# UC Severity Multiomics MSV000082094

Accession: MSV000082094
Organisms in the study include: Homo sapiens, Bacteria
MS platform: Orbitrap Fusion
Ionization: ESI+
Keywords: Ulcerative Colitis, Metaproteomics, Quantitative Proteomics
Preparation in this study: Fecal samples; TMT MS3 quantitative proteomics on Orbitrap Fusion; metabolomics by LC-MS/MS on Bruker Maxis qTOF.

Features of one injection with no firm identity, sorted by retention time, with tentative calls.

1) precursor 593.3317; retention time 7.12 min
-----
<peak mz="149.0225" i="3"/>
<peak mz="180.1007" i="47"/> C10H14NO2+
<peak mz="181.1061" i="5"/>
<peak mz="209.0759" i="5"/> C6H13N2O6+
<peak mz="237.0979" i="3"/>
<peak mz="237.1238" i="2"/>
<peak mz="261.1349" i="2"/>
<peak mz="266.1361" i="3"/>
<peak mz="273.1548" i="4"/>
<peak mz="295.1172" i="4"/>
<peak mz="297.1282" i="3"/>
<peak mz="299.1415" i="3"/>
<peak mz="301.1541" i="100"/> C17H21N2O3+
<peak mz="302.1578" i="14"/>
<peak mz="303.1640" i="3"/>
<peak mz="321.2334" i="3"/>
<peak mz="343.1760" i="6"/>
<peak mz="365.1334" i="13"/> C20H19N3O4+•
<peak mz="366.1576" i="3"/>
<peak mz="463.3360" i="2"/>
<peak mz="538.2510" i="3"/>
<peak mz="578.1375" i="3"/>
-----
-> Likely formula C33H44N4O6 ([M+H]+, ion C33H45N4O6+). Class: Tetrapyrroles and derivatives. A better scan would help confirm this.
Candidates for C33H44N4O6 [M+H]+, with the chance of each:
- 0.30 CCC1=C(C)C(Cc2[nH]c(Cc3[nH]c(CC4NC(=O)C(C)C4CC)c(C)c3CCC(=O)O)c(CCC(=O)O)c2C)=NC1=O
- 0.05 CCC1=C(C)C(Cc2[nH]c(Cc3[nH]c(CC4NC(=O)C(CC)=C4C)c(C)c3CCC(=O)O)c(CCC(=O)O)c2C)NC1=O
- 0.65 none of these

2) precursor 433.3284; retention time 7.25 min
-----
<peak mz="105.0696" i="11"/> C8H9+
<peak mz="121.0993" i="10"/>
<peak mz="125.0965" i="10"/>
<peak mz="132.0452" i="6"/>
<peak mz="133.0987" i="15"/>
<peak mz="135.1123" i="9"/>
<peak mz="138.0630" i="7"/>
<peak mz="147.1137" i="21"/>
<peak mz="159.1167" i="13"/> C12H15+
<peak mz="161.1333" i="16"/>
<peak mz="163.1495" i="8"/>
<peak mz="166.1297" i="7"/>
<peak mz="173.1350" i="12"/>
<peak mz="183.1151" i="8"/> C14H15+
<peak mz="249.1879" i="8"/>
<peak mz="255.2106" i="84"/> C19H27+ loss of C8H18O4
<peak mz="256.2122" i="10"/>
<peak mz="271.2039" i="25"/> C19H27O+ loss of C8H18O3
<peak mz="273.2198" i="100"/> C19H29O+ loss of C8H16O3
<peak mz="274.2239" i="19"/>
<peak mz="407.1881" i="6"/>
<peak mz="415.3208" i="12"/> C27H43O3+ loss of H2O
-----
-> [M+H]+ of C27H44O4; a weak lead is Gitogenin, CC1CCC2(OC1)OC1CC3C4CCC5CC(O)C(O)CC5(C)C4CCC3(C)C1C2C or something close to it. A better scan would help confirm this.
Candidates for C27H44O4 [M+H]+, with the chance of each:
- 0.35 Gitogenin, CC1CCC2(OC1)OC1CC3C4CCC5CC(O)C(O)CC5(C)C4CCC3(C)C1C2C
- 0.06 Rockogenin, CC1CCC2(OC1)OC1CC3C4CCC5CC(O)CCC5(C)C4CC(O)C3(C)C1C2C
- 0.05 Chlorogenin, CC1CCC2(OC1)OC1CC3C4CC(O)C5CC(O)CCC5(C)C4CCC3(C)C1C2C
- 0.04 5beta-spirostan-1beta,3alpha-diol, CC1CCC2(OC1)OC1CC3C4CCC5CC(O)CC(O)C5(C)C4CCC3(C)C1C2C
- 0.50 none of these

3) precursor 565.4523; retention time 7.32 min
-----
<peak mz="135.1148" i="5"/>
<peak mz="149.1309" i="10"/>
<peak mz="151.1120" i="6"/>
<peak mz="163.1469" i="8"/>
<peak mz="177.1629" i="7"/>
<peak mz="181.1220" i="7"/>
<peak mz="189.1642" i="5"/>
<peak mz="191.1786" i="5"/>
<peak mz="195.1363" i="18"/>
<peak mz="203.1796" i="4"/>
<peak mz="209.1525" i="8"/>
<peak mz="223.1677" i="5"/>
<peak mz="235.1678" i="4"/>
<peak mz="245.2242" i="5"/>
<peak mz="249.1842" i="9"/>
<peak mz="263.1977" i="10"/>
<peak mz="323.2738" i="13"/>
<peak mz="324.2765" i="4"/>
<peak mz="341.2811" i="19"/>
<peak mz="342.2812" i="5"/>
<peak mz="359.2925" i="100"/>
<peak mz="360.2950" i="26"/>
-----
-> Low-mass fragments fit 163.1469 C12H19+, 149.1309 C11H17+. No confident formula. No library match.

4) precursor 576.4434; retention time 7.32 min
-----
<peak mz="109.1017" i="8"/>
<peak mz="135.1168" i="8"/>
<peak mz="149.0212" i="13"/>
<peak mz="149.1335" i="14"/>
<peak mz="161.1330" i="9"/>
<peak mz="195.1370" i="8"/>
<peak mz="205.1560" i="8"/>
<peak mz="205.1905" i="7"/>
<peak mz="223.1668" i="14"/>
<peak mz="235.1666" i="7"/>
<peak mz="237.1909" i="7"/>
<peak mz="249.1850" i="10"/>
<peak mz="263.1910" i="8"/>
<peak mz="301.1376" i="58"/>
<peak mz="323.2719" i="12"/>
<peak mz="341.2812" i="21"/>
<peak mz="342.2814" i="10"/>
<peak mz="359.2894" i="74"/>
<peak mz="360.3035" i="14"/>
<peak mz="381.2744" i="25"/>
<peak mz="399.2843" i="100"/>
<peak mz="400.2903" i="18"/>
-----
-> Low-mass fragments fit 135.1168 C10H15+. No confident formula. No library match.

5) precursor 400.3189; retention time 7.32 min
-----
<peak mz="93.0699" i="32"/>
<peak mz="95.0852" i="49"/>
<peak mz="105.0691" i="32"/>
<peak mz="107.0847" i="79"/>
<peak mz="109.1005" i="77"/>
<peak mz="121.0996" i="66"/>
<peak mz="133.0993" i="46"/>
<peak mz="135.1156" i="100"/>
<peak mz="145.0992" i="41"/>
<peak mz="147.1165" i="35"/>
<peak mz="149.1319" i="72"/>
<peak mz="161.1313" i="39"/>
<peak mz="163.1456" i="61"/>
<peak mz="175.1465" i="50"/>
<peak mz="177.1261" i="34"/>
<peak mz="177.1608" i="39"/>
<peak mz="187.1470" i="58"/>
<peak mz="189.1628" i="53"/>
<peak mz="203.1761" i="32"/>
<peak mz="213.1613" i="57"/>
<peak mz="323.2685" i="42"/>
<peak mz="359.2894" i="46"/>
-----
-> Formula candidates: C26H42NO2+ (72% of fragment height). Top candidate: [M+H]+ of C26H41NO2. Assuming C26H42NO2+: fragments: 213.1613 C16H21+, 189.1628 C14H21+, 187.1470 C14H19+, 177.1261 C12H17O+, 175.1465 C13H19+, 161.1313 C12H17+, 149.1319 C11H17+, 147.1165 C11H15+, 135.1156 C10H15+, 121.0996 C9H13+, 109.1005 C8H13+, 107.0847 C8H11+, 105.0691 C8H9+, 95.0852 C7H11+, 93.0699 C7H9+. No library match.

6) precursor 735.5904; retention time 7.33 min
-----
<peak mz="115.0769" i="6"/>
<peak mz="121.0967" i="6"/>
<peak mz="135.1148" i="8"/>
<peak mz="149.1308" i="27"/> C11H17+
<peak mz="163.1473" i="18"/> C12H19+
<peak mz="169.1232" i="6"/>
<peak mz="177.1646" i="11"/>
<peak mz="189.1610" i="10"/>
<peak mz="191.1797" i="7"/>
<peak mz="195.1352" i="21"/>
<peak mz="209.1513" i="10"/> C13H21O2+
<peak mz="231.2093" i="8"/> C17H27+
<peak mz="235.1689" i="18"/> C15H23O2+
<peak mz="249.1860" i="8"/>
<peak mz="263.1966" i="19"/>
<peak mz="277.2090" i="7"/>
<peak mz="323.2705" i="18"/> C24H35+
<peak mz="324.2704" i="10"/>
<peak mz="341.2779" i="27"/>
<peak mz="342.2774" i="10"/>
<peak mz="359.2910" i="100"/> C24H39O2+
<peak mz="360.2938" i="40"/>
-----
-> Tentative composition C48H79O5+. A better scan would help confirm this.

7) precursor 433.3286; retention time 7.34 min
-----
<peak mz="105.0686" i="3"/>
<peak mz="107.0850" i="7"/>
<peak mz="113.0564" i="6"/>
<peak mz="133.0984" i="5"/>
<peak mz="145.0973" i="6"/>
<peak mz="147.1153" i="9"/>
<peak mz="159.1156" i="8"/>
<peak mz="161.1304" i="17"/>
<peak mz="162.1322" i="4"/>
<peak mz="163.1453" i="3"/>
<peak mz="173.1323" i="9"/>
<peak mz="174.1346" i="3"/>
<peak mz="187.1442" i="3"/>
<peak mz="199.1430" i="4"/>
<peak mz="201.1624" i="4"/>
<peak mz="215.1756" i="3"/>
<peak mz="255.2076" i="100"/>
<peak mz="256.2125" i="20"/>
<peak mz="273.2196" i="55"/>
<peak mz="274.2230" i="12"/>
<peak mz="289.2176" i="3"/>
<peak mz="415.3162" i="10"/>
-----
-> Composition C27H45O4+; not identified further. A better scan would help confirm this. Some main peaks are unassigned, so the spectrum may be mixed.

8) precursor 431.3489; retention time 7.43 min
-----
<peak mz="98.9867" i="7"/>
<peak mz="145.0943" i="6"/>
<peak mz="148.1197" i="6"/>
<peak mz="151.0742" i="100"/> C9H11O2+
<peak mz="152.0787" i="22"/>
<peak mz="153.0495" i="6"/>
<peak mz="159.0728" i="7"/>
<peak mz="161.1285" i="6"/>
<peak mz="165.0936" i="11"/>
<peak mz="166.0578" i="7"/>
<peak mz="173.1303" i="22"/>
<peak mz="174.1351" i="8"/>
<peak mz="176.0858" i="9"/>
<peak mz="177.0926" i="14"/>
<peak mz="185.1330" i="9"/>
<peak mz="191.1056" i="40"/> C12H15O2+
<peak mz="193.1168" i="7"/>
<peak mz="205.1206" i="6"/> C13H17O2+
<peak mz="209.0811" i="7"/>
<peak mz="254.2023" i="6"/>
<peak mz="255.2074" i="18"/>
<peak mz="258.1453" i="8"/>
-----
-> Tentative composition C28H47O3+.

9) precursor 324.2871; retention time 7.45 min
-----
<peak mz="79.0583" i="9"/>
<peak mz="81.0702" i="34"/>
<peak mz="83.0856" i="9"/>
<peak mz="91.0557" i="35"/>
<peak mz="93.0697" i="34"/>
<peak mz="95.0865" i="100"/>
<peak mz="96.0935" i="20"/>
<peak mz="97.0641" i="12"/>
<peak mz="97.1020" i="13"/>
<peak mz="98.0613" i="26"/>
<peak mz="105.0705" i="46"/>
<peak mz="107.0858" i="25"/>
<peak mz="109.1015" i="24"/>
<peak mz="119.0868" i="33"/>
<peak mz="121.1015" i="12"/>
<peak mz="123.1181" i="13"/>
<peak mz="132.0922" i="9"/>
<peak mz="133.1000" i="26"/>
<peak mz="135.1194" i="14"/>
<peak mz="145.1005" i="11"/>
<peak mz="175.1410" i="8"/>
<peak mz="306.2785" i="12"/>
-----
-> Composition C20H38NO2+; not identified further. A better scan would help confirm this.

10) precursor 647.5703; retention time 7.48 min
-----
<peak mz="95.0870" i="5"/>
<peak mz="109.0978" i="5"/>
<peak mz="123.0358" i="4"/>
<peak mz="123.1142" i="3"/>
<peak mz="133.0986" i="3"/>
<peak mz="137.1329" i="3"/>
<peak mz="175.1458" i="6"/>
<peak mz="181.0800" i="3"/>
<peak mz="197.0756" i="5"/>
<peak mz="209.0759" i="3"/>
<peak mz="245.2263" i="6"/> C18H29+
<peak mz="263.2342" i="6"/> C18H31O+
<peak mz="306.2787" i="10"/> C20H36NO+
<peak mz="307.2629" i="12"/> C20H35O2+
<peak mz="308.2667" i="3"/>
<peak mz="321.2008" i="4"/>
<peak mz="323.1439" i="8"/>
<peak mz="323.1828" i="3"/>
<peak mz="324.2864" i="100"/> C20H38NO2+
<peak mz="325.1288" i="3"/>
<peak mz="325.2910" i="29"/>
<peak mz="346.2686" i="31"/>
-----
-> Tentative composition C40H75N2O4+. A better scan would help confirm this.

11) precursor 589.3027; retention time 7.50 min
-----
<peak mz="124.0759" i="3"/>
<peak mz="180.1002" i="57"/> C10H14NO2+
<peak mz="181.1012" i="6"/>
<peak mz="265.1419" i="3"/>
<peak mz="285.1265" i="2"/>
<peak mz="297.1175" i="3"/>
<peak mz="299.1371" i="100"/> C17H19N2O3+
<peak mz="300.1412" i="18"/>
<peak mz="301.1507" i="7"/>
<peak mz="303.1677" i="17"/> C17H23N2O3+
<peak mz="304.1743" i="4"/> C14H26NO6+
<peak mz="464.2132" i="15"/> C26H30N3O5+ loss of C7H11NO
<peak mz="465.2226" i="6"/> C28H33O6+ loss of C5H8N4
<peak mz="466.2397" i="3"/>
-----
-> [M+H]+ of C33H40N4O6; a weak lead is C=CC1=C(C)C(Cc2[nH]c(Cc3[nH]c(C=C4NC(=O)C(C)=C4CC)c(C)c3CCC(=O)O)c(CCC(=O)O)c2C)NC1=O or something close to it. Class: Tetrapyrroles and derivatives.

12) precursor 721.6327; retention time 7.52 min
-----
<peak mz="121.1010" i="3"/>
<peak mz="123.1167" i="3"/>
<peak mz="135.1165" i="4"/> C10H15+
<peak mz="149.1313" i="5"/> C11H17+
<peak mz="157.1203" i="3"/>
<peak mz="189.1618" i="5"/> C14H21+
<peak mz="191.1785" i="4"/> C14H23+
<peak mz="201.1616" i="4"/> C15H21+
<peak mz="203.1796" i="4"/>
<peak mz="209.1883" i="5"/> C14H25O+
<peak mz="215.1797" i="3"/>
<peak mz="217.1972" i="3"/>
<peak mz="229.1938" i="4"/> C17H25+
<peak mz="243.2084" i="8"/> C18H27+
<peak mz="247.2412" i="6"/> C18H31+
<peak mz="257.2265" i="4"/> C19H29+
<peak mz="265.2515" i="14"/> C18H33O+
<peak mz="266.2516" i="4"/>
<peak mz="283.2623" i="17"/> C18H35O2+
<peak mz="367.3309" i="9"/>
<peak mz="385.3445" i="100"/> C27H45O+
<peak mz="386.3495" i="25"/>
-----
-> Tentative composition C45H85O6+. A better scan would help confirm this.

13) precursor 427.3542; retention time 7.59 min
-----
<peak mz="107.0490" i="7"/> C7H7O+
<peak mz="107.0850" i="4"/> C8H11+
<peak mz="111.0434" i="4"/> C6H7O2+
<peak mz="119.0837" i="5"/>
<peak mz="121.1063" i="6"/>
<peak mz="129.0635" i="4"/>
<peak mz="135.0827" i="4"/>
<peak mz="135.1140" i="6"/>
<peak mz="137.1307" i="9"/>
<peak mz="145.1098" i="5"/>
<peak mz="151.0790" i="5"/>
<peak mz="151.1124" i="5"/>
<peak mz="161.0889" i="5"/>
<peak mz="162.1334" i="7"/>
<peak mz="163.0778" i="12"/>
<peak mz="165.0901" i="100"/> C10H13O2+
<peak mz="166.0943" i="6"/>
<peak mz="175.0743" i="4"/> C11H11O2+
<peak mz="198.0722" i="5"/>
<peak mz="267.1209" i="4"/>
<peak mz="311.2966" i="4"/>
<peak mz="378.2139" i="4"/>
-----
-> Tentative composition C29H47O2+.

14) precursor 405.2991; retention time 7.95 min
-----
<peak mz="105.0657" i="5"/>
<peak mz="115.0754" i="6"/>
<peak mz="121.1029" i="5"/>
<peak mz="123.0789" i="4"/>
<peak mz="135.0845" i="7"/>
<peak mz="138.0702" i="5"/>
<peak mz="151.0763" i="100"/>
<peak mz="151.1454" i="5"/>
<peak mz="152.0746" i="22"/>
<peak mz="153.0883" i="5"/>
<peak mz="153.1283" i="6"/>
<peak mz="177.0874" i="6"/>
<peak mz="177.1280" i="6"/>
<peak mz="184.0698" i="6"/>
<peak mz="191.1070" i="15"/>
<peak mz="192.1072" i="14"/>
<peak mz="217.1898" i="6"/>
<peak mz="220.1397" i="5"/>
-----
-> Tentative composition C25H41O4+. A better scan would help confirm this.

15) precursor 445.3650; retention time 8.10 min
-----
<peak mz="106.0712" i="10"/>
<peak mz="111.0799" i="6"/> C7H11O+
<peak mz="136.0761" i="13"/>
<peak mz="137.0952" i="22"/> C9H13O+
<peak mz="137.1339" i="7"/>
<peak mz="141.0786" i="6"/>
<peak mz="143.0917" i="7"/>
<peak mz="149.1328" i="7"/>
<peak mz="152.0758" i="7"/>
<peak mz="165.0489" i="7"/>
<peak mz="165.0906" i="100"/> C10H13O2+
<peak mz="166.0930" i="9"/>
<peak mz="171.1040" i="6"/>
<peak mz="177.1604" i="9"/>
<peak mz="178.0910" i="9"/>
<peak mz="179.1013" i="8"/>
<peak mz="183.1026" i="6"/>
<peak mz="203.1068" i="33"/> C13H15O2+
<peak mz="203.1335" i="6"/>
<peak mz="312.1601" i="7"/>
<peak mz="390.3009" i="10"/>
<peak mz="443.1708" i="6"/>
-----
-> Tentative composition C29H49O3+. Class: Prenol lipids.

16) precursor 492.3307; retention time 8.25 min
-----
<peak mz="91.0517" i="5"/>
<peak mz="125.0204" i="6"/>
<peak mz="139.0790" i="6"/>
<peak mz="151.1090" i="5"/>
<peak mz="163.0631" i="8"/>
<peak mz="173.1305" i="100"/> C13H17+
<peak mz="174.0480" i="6"/>
<peak mz="174.1341" i="11"/>
<peak mz="199.1592" i="6"/>
<peak mz="205.0850" i="7"/> C12H13O3+
<peak mz="234.9781" i="5"/>
<peak mz="235.1288" i="5"/>
<peak mz="237.1119" i="9"/> C13H17O4+
<peak mz="255.2107" i="6"/> C19H27+
<peak mz="256.2047" i="9"/> C18H26N+
<peak mz="271.1107" i="6"/>
<peak mz="279.1512" i="6"/>
<peak mz="281.1929" i="6"/> C13H29O6+
<peak mz="322.3457" i="6"/>
<peak mz="325.2166" i="6"/>
<peak mz="327.2320" i="11"/> C22H31O2+ loss of C6H15NO4
<peak mz="327.2644" i="6"/> C23H35O+ loss of C5H11NO5
-----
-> Likely formula C28H42O6 ([M+NH4]+, ion C28H46NO6+). Class: Prenol lipids. A better scan would help confirm this.
Candidates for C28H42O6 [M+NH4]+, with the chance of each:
- 0.12 CC(=O)OCCOCCOCCOC(=O)C1(C)CCCC2(C)c3ccc(C(C)C)cc3CCC12 (in silico)
- 0.88 none of these

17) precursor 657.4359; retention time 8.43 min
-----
<peak mz="107.0504" i="6"/>
<peak mz="149.0591" i="6"/> C9H9O2+
<peak mz="161.0830" i="6"/>
<peak mz="163.1113" i="13"/> C11H15O+
<peak mz="193.0827" i="4"/>
<peak mz="209.0740" i="4"/>
<peak mz="219.1732" i="12"/> C15H23O+
<peak mz="255.1210" i="5"/> C13H19O5+
<peak mz="267.1209" i="100"/> C14H19O5+
<peak mz="268.1255" i="16"/>
<peak mz="323.1825" i="94"/> C18H27O5+
<peak mz="324.1850" i="27"/>
<peak mz="325.2001" i="4"/> C18H29O5+
<peak mz="379.2444" i="7"/> C22H35O5+
<peak mz="415.1717" i="23"/> C23H27O7+
<peak mz="416.1745" i="11"/>
<peak mz="433.1850" i="12"/> C23H29O8+
<peak mz="434.1726" i="4"/>
<peak mz="471.2311" i="15"/>
<peak mz="472.2295" i="4"/>
<peak mz="527.2993" i="17"/> C31H43O7+ loss of C8H18O
<peak mz="528.3029" i="8"/>
-----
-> [M+H]+ of C39H60O8; best candidate, uncertain: CC(C)(C)c1cc(CCC(=O)OCC(CO)(CO)COC(=O)CCc2cc(C(C)(C)C)c(O)c(C(C)(C)C)c2)cc(C(C)(C)C)c1O. Class: Benzene and substituted derivatives.
Candidates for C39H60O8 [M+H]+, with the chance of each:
- 0.63 CC(C)(C)c1cc(CCC(=O)OCC(CO)(CO)COC(=O)CCc2cc(C(C)(C)C)c(O)c(C(C)(C)C)c2)cc(C(C)(C)C)c1O
- 0.07 CC(C)(C)c1cc(CCC(=O)OCC(C)(COC(=O)CCc2cc(C(C)(C)C)c(O)c(C(C)(C)C)c2)C(O)O)cc(C(C)(C)C)c1O
- 0.30 none of these

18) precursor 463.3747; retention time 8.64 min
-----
<peak mz="107.0873" i="5"/>
<peak mz="149.0915" i="6"/>
<peak mz="149.1297" i="5"/>
<peak mz="163.1078" i="10"/>
<peak mz="165.0903" i="100"/> C10H13O2+
<peak mz="166.0947" i="16"/>
<peak mz="177.0915" i="14"/>
<peak mz="178.0914" i="9"/>
<peak mz="185.1272" i="5"/>
<peak mz="189.0877" i="6"/>
<peak mz="189.1288" i="15"/>
<peak mz="191.1070" i="26"/>
<peak mz="201.1287" i="8"/>
<peak mz="203.1065" i="22"/> C13H15O2+
<peak mz="203.1412" i="7"/> C14H19O+
<peak mz="205.1201" i="25"/> C13H17O2+
<peak mz="209.0792" i="6"/> C11H13O4+
<peak mz="231.1389" i="15"/>
<peak mz="237.1064" i="5"/>
<peak mz="237.9879" i="6"/>
<peak mz="399.3300" i="5"/>
<peak mz="427.3534" i="6"/> C29H47O2+ loss of 2 H2O
-----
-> Composition C29H51O4+; not identified further. A better scan would help confirm this.
Candidates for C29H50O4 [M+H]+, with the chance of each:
- 0.17 Cc1c(C)c2c(c(C)c1O)CCC(C)(CCCC(C)CC(O)CC(C)CCCC(C)(C)O)O2
- 0.04 Cc1c(C)c2c(c(C)c1O)CCC(C)(CCC(O)C(C)(O)CCCC(C)CCCC(C)C)O2 (in silico)
- 0.79 none of these

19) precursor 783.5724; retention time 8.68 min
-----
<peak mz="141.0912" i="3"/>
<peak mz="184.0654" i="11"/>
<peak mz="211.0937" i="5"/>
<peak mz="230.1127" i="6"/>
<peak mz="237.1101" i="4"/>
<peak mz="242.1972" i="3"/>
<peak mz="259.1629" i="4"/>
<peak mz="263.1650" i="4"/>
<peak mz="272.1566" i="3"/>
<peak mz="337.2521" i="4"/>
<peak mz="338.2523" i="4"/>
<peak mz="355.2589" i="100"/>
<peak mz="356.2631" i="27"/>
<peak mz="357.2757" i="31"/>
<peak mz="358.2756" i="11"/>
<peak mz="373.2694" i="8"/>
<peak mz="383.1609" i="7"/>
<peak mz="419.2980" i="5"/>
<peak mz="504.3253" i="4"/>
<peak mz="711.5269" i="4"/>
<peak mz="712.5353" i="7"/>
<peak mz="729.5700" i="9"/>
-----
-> Tentative composition C48H79O8+. A better scan would help confirm this. Some main peaks are unassigned, so the spectrum may be mixed.

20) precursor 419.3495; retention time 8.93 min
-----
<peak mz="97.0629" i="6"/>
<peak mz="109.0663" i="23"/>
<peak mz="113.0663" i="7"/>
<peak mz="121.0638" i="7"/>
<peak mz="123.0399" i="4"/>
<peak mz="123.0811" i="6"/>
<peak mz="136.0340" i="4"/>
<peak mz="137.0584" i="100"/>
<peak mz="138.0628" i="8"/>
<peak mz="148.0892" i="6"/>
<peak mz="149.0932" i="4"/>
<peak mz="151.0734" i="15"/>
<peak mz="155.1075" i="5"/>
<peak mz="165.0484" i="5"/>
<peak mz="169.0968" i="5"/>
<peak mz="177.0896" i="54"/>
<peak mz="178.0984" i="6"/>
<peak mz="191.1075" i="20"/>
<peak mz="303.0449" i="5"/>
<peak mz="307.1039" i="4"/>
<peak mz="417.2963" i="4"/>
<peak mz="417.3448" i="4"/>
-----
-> Formula candidates: C27H47O3+ (34% of fragment height). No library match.

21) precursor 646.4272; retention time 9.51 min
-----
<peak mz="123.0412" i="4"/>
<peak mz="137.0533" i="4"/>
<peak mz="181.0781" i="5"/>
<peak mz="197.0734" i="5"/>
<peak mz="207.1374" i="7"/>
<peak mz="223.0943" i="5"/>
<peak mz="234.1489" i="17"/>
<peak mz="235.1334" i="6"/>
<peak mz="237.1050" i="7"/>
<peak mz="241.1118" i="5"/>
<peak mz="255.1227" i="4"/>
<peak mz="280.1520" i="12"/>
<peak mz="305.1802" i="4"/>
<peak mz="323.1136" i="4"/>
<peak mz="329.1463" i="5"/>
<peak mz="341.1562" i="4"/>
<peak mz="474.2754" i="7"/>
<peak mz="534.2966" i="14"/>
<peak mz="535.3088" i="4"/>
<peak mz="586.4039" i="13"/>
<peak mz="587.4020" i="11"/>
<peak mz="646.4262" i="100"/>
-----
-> Mass differences fit C2H4O2 to 586.4039. No confident formula. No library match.

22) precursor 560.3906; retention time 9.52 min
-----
<peak mz="91.0538" i="8"/> C7H7+
<peak mz="177.0868" i="56"/> C9H14NaO2+
<peak mz="179.0699" i="9"/> C10H11O3+
<peak mz="193.1161" i="11"/>
<peak mz="195.0990" i="12"/> C9H16NaO3+
<peak mz="207.1288" i="7"/>
<peak mz="208.1338" i="9"/>
<peak mz="219.1361" i="10"/> C14H19O2+
<peak mz="236.1223" i="15"/>
<peak mz="239.1246" i="5"/> C11H20NaO4+
<peak mz="253.1295" i="6"/> C13H19NO4+•
<peak mz="276.1168" i="10"/>
<peak mz="283.1174" i="5"/> C14H19O6+
<peak mz="309.1664" i="8"/>
<peak mz="318.1287" i="7"/> C15H21NNaO5+
<peak mz="389.3339" i="5"/>
<peak mz="413.2853" i="6"/>
<peak mz="448.2578" i="26"/>
<peak mz="449.2691" i="9"/>
<peak mz="501.3798" i="10"/> C31H51NO4+•
<peak mz="503.3282" i="8"/>
<peak mz="560.3853" i="100"/> C31H55NNaO6+ precursor
-----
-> Likely formula C31H55NO6 ([M+Na]+, ion C31H55NNaO6+). A better scan would help confirm this.
